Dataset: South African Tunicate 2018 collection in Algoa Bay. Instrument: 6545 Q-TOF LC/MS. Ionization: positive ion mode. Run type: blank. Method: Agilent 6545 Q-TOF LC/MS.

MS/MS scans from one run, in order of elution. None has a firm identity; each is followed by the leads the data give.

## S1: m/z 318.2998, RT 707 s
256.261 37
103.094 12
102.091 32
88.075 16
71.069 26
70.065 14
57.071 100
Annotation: Tentative composition C18H40NO3+.

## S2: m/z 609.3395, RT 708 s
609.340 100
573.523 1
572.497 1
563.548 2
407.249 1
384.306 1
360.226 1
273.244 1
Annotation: Tentative composition C34H50NaO8+. A better scan would help confirm this.

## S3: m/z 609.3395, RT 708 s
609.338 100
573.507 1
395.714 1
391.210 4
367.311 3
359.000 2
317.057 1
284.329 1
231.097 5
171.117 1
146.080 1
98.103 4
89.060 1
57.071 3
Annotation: Tentative composition C34H50NaO8+. A better scan would help confirm this.
